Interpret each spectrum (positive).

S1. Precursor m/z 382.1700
# Major, 20-100%
90.0550 [C3H8NO2+] 202.1072 [C9H16NO4+] 220.1181 [C9H18NO5+]
# Moderate, 5-20%
116.0345 [C4H6NO3+] 184.0967 [C9H14NO3+]
# Minor, 0-5%
124.0758 [C7H10NO+]
Interpretation: [M+H]+ of C15H27NO10; a weak lead is CC(C)(COC1OC(CO)C(O)C(O)C1O)C(O)C(=O)NCCC(=O)O or something close to it. Class: Fatty Acyls. Eluted at 37 s.
Ranked candidates for C15H27NO10 [M+H]+: CC(C)(COC1OC(CO)C(O)C(O)C1O)C(O)C(=O)NCCC(=O)O 0.23; not listed 0.77

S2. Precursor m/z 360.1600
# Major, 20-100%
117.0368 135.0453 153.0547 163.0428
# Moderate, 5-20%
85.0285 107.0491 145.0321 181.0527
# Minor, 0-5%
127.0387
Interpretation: Small ions: 153.0547 C8H9O3+, 107.0491 C7H7O+, 85.0285 C4H5O2+. No formula scored well. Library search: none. Eluted at 44 s.

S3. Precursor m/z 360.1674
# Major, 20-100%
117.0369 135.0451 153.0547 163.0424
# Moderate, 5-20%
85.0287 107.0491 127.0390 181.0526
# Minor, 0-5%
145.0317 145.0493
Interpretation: Small ions: 153.0547 C8H9O3+, 127.0390 C6H7O3+, 107.0491 C7H7O+, 85.0287 C4H5O2+. No formula scored well. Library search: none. Eluted at 44 s.

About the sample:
Organism or sample type: Cucumis melo
Instrument: q-exactive
Time: 45 days plant
Treatment: seed bacterization with Bacillus subtilis 3610
Material: leaf
Dataset: Bacterized plants 2 - control and 3610
Repository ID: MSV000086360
